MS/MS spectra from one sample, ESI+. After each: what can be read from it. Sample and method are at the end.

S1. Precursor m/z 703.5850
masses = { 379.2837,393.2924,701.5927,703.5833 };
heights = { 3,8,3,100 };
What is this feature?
Tentative composition C42H80NaO6+. This scan alone may not settle the call. RT = 8.7 min

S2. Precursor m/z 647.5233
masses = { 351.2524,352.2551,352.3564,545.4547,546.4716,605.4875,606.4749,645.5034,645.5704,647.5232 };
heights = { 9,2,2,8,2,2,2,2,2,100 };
annotation = ["C21H35O4+","","","","","","","","","C38H72NaO6+ (precursor)"]
What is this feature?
Likely formula C38H72O6 ([M+Na]+, ion C38H72NaO6+). Likely class: Glycerolipids. This scan alone may not settle the call. RT = 8.7 min

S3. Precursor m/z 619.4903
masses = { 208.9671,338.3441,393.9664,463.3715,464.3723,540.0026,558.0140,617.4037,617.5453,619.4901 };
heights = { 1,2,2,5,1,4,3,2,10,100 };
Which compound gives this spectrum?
Tentative composition C36H68NaO6+. This scan alone may not settle the call. RT = 8.8 min

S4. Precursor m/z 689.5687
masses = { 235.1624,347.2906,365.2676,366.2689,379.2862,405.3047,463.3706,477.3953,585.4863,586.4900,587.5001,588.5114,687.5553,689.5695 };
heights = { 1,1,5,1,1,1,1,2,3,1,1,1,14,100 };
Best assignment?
Tentative composition C41H78NaO6+. This scan alone may not settle the call. RT = 9.0 min

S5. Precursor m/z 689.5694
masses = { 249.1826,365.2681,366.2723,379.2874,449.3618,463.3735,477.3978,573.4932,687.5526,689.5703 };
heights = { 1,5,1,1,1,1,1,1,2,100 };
annotation = ["C14H26NaO2+","C22H37O4+","","","C28H49O4+","C27H52NaO4+","","","","C41H78NaO6+ (precursor)"]
Identity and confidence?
Tentative composition C41H78NaO6+. RT = 8.9 min

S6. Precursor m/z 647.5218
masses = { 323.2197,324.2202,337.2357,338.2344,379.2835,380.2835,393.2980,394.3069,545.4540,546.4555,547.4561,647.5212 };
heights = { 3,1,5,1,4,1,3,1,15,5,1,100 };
annotation = ["","","","","C23H39O4+","","","","","","","C38H72NaO6+ (precursor)"]
Annotation?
Tentative composition C38H72NaO6+. RT = 9.0 min

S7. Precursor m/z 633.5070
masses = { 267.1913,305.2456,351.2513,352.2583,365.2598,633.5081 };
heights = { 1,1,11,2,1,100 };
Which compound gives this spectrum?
Tentative composition C37H70NaO6+. This scan alone may not settle the call. RT = 9.0 min

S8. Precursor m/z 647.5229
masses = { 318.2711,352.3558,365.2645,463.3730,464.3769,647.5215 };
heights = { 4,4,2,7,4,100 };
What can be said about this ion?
Tentative composition C38H72NaO6+. This scan alone may not settle the call. RT = 8.8 min

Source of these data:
Mass spectrometer: maXis
Preparation in this study: Chemically synthesized acyl ester mixtures; LC-MS/MS on Bruker maXis HD Q-ToF, Kinetex polar C18 column, water/acetonitrile with 0.1% formic acid gradient, positive mode.
Run type: standard
Material: synthetic acyl ester mixture with fatty acid C5:0
Method: LC-MS/MS, maXis Q-ToF, positive mode
Title: Synthetic mixtures of acyl esters
MassIVE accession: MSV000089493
